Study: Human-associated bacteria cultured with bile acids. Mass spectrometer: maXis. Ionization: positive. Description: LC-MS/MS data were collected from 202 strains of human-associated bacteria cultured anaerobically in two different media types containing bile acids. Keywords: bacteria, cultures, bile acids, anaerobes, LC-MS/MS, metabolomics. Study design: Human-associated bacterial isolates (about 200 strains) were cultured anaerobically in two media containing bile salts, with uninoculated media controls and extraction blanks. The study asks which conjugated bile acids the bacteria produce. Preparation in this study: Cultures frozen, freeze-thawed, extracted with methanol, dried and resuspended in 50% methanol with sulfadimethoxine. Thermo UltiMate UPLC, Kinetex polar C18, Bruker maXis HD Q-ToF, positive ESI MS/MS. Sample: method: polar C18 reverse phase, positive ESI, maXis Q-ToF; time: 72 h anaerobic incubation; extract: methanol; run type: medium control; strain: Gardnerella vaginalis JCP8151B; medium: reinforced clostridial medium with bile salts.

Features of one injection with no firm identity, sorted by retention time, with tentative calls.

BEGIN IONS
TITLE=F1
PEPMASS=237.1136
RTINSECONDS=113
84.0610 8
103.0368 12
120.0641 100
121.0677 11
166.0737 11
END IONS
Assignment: Ion formula probably C13H17O4+. The call may need more than this one scan. Much of the strong signal is not assigned to this ion.

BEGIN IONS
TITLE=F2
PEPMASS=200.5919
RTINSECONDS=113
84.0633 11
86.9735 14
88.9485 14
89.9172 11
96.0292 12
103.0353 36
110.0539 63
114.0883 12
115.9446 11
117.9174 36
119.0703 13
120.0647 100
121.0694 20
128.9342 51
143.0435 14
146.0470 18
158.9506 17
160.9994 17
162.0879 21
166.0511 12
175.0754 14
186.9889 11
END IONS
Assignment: No formula scored well. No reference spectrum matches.

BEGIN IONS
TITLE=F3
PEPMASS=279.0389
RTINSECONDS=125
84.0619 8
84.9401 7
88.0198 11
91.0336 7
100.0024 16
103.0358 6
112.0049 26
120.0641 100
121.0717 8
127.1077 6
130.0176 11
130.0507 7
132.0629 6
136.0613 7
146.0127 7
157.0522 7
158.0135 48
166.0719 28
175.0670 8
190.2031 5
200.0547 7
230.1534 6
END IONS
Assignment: Low-mass fragments fit 130.0507 C5H8NO3+, 100.0024 C3H2NO3+. No formula scored well. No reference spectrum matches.

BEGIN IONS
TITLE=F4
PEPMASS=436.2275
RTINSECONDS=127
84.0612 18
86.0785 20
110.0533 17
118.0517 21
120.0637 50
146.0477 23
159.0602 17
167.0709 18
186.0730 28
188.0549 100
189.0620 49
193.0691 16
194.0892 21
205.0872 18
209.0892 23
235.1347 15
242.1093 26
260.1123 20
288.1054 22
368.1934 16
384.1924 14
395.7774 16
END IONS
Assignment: Low-mass fragments fit 167.0709 C9H11O3+. No formula scored well. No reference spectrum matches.
